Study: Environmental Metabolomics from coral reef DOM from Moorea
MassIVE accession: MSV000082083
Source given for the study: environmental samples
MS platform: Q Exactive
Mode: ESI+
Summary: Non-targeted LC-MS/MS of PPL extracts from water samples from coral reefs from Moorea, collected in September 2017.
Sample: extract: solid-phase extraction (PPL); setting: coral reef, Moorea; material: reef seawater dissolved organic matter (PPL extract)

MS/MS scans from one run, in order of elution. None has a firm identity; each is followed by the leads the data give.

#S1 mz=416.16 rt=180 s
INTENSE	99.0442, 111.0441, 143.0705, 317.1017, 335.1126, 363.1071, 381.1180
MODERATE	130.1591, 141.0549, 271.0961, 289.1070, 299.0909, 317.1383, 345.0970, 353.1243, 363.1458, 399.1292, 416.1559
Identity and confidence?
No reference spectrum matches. No formula scored well. By mass alone: 143.0705 C7H11O3+, 141.0549 C7H9O3+, 130.1591 C8H20N+, 111.0441 C6H7O2+, 99.0442 C5H7O2+.

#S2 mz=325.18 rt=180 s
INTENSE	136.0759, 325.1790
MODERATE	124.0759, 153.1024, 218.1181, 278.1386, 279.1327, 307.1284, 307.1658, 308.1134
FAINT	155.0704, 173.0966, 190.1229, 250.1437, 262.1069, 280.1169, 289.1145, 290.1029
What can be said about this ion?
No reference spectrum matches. No formula scored well. By mass alone: 155.0704 C8H11O3+, 153.1024 C8H13N2O+, 136.0759 C8H10NO+, 124.0759 C7H10NO+. Possible markers: 136.0759 (tyrosine immonium).

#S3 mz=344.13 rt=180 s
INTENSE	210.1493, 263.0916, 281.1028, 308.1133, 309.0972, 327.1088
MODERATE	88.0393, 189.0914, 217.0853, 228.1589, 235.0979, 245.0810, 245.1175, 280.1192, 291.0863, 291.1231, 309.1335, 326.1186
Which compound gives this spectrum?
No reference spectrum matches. No formula scored well. By mass alone: 88.0393 C3H6NO2+.

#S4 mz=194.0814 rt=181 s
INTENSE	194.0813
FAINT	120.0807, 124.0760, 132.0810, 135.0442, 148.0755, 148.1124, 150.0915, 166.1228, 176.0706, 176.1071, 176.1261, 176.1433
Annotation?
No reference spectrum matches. No formula scored well. By mass alone: 150.0915 C9H12NO+, 132.0810 C9H10N+, 124.0760 C7H10NO+, 120.0807 C8H10N+.

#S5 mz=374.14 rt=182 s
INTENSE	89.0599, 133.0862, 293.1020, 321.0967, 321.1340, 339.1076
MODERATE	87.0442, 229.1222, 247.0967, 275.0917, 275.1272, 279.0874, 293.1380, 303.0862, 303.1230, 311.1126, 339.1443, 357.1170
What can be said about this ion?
Probably not a sample metabolite as such: calcium adduct ion, CaC16H29NO4Cl+. Confidence 0.71.

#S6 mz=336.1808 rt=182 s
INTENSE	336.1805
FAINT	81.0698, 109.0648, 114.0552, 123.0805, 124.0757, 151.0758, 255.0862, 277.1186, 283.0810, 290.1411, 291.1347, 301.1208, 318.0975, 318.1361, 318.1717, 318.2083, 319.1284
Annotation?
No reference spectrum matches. No formula scored well. By mass alone: 151.0758 C9H11O2+, 124.0757 C7H10NO+, 123.0805 C8H11O+, 114.0552 C5H8NO2+, 109.0648 C7H9O+, 81.0698 C6H9+.

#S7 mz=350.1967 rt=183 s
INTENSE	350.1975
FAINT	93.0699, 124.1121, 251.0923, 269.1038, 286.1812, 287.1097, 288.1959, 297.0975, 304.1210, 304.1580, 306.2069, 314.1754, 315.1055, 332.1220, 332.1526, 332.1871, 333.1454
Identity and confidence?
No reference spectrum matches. No formula scored well. By mass alone: 124.1121 C8H14N+, 93.0699 C7H9+.

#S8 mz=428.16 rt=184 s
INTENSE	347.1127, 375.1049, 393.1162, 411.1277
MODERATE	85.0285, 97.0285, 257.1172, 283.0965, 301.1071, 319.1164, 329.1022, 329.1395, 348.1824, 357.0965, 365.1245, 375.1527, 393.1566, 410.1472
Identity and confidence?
Likely metal adduct ion. A better scan would help confirm this. Confidence 0.73.

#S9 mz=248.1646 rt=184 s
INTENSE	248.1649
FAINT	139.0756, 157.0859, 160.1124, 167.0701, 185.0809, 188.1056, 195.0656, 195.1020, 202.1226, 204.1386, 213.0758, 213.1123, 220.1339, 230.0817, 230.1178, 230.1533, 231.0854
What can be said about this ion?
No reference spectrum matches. No formula scored well. By mass alone: 160.1124 C11H14N+, 139.0756 C8H11O2+.

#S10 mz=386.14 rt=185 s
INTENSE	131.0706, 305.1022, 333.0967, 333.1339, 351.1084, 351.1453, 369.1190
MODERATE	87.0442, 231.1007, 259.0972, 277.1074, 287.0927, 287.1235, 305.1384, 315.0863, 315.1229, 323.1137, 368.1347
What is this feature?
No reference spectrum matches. No formula scored well. By mass alone: 131.0706 C6H11O3+, 87.0442 C4H7O2+.

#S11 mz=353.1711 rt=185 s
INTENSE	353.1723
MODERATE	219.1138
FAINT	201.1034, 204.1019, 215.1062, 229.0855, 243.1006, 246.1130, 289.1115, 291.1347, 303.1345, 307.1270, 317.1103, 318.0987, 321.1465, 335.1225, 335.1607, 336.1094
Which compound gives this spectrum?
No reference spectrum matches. No formula scored well.

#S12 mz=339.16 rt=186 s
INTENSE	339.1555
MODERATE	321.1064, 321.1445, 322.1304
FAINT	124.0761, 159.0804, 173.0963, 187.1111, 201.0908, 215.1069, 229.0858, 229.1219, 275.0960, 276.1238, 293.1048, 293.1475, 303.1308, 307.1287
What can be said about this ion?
Probably not a sample metabolite as such: calcium adduct ion, CaC15H27N2O4+. Confidence 0.58.

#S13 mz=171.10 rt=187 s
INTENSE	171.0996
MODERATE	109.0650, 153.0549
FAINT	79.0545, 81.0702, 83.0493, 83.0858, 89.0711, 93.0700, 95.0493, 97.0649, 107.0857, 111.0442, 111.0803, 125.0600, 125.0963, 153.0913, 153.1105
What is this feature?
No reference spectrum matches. No formula scored well. By mass alone: 153.0913 C9H13O2+, 125.0963 C8H13O+, 125.0600 C7H9O2+, 111.0803 C7H11O+, 111.0442 C6H7O2+, 109.0650 C7H9O+, 107.0857 C8H11+, 97.0649 C6H9O+, 95.0493 C6H7O+, 93.0700 C7H9+, 83.0858 C6H11+, 83.0493 C5H7O+, 81.0702 C6H9+, 79.0545 C6H7+.

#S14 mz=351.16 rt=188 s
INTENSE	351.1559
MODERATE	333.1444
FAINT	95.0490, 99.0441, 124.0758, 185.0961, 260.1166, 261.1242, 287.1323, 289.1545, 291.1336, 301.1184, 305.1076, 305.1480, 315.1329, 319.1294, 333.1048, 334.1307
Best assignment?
Probably not a sample metabolite as such: calcium adduct ion, CaC16H27N2O4+. Confidence 0.59.

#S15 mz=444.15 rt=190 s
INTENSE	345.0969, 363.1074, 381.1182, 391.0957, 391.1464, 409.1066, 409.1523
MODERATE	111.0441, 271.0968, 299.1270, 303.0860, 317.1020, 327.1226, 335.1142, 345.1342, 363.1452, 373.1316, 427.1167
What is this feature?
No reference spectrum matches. No formula scored well. By mass alone: 111.0441 C6H7O2+.

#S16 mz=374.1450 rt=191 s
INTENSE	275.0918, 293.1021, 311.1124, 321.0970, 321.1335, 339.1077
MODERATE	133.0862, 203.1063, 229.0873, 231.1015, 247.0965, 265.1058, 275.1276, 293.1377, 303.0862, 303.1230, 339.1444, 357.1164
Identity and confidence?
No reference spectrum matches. No formula scored well. By mass alone: 133.0862 C6H13O3+. Possible markers: 133.0862 (polyethylene glycol unit).

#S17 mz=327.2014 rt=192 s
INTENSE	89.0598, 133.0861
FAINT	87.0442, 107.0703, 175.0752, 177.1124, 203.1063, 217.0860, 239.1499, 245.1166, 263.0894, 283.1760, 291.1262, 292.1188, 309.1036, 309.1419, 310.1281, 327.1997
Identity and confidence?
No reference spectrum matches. No formula scored well. By mass alone: 133.0861 C6H13O3+, 89.0598 C4H9O2+. Possible markers: 133.0861 (polyethylene glycol unit), 89.0598 (polyethylene glycol unit).

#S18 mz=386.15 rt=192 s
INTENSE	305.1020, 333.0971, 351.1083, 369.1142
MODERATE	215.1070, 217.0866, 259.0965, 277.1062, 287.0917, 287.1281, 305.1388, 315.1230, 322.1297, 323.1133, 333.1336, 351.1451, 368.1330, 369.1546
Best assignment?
Probably not a sample metabolite as such: calcium adduct ion, CaC16H28NO7+. Confidence 0.64.

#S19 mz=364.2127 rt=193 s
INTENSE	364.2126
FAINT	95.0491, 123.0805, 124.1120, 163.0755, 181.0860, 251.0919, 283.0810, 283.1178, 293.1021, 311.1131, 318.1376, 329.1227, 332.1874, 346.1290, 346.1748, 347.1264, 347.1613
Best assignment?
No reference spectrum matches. No formula scored well. By mass alone: 124.1120 C8H14N+, 123.0805 C8H11O+, 95.0491 C6H7O+.

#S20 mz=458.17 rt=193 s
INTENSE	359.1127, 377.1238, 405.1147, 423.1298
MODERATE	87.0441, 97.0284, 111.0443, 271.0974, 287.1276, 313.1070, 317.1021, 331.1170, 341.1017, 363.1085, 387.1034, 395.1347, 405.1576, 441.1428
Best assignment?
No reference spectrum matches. No formula scored well. By mass alone: 111.0443 C6H7O2+, 97.0284 C5H5O2+, 87.0441 C4H7O2+.

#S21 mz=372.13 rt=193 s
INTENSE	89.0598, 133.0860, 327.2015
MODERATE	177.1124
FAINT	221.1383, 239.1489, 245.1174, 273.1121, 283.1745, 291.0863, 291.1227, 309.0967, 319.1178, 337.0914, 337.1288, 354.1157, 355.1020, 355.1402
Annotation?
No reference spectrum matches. No formula scored well. By mass alone: 133.0860 C6H13O3+, 89.0598 C4H9O2+. Possible markers: 133.0860 (polyethylene glycol unit), 89.0598 (polyethylene glycol unit).

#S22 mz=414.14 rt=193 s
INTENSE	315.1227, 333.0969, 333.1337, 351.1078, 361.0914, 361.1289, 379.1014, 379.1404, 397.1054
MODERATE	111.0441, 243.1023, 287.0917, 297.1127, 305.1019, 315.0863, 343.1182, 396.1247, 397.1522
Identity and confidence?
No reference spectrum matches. No formula scored well. By mass alone: 111.0441 C6H7O2+.

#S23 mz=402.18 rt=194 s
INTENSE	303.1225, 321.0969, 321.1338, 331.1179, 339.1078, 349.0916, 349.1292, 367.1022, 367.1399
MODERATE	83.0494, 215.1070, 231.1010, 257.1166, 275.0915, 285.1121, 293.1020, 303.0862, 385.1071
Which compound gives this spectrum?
Likely metal adduct ion. Confidence 0.85.

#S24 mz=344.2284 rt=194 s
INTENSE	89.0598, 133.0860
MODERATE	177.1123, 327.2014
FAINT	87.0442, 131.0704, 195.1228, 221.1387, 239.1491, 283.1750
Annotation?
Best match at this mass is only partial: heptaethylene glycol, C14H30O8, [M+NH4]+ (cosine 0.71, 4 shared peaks). No formula scored well. By mass alone: 133.0860 C6H13O3+, 89.0598 C4H9O2+. Possible markers: 133.0860 (polyethylene glycol unit), 89.0598 (polyethylene glycol unit).

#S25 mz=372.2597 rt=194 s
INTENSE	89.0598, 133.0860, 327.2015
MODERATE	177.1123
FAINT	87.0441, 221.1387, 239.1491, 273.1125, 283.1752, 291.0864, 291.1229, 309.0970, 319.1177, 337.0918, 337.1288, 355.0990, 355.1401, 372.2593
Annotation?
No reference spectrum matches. No formula scored well. By mass alone: 133.0860 C6H13O3+, 89.0598 C4H9O2+. Possible markers: 133.0860 (polyethylene glycol unit), 89.0598 (polyethylene glycol unit).
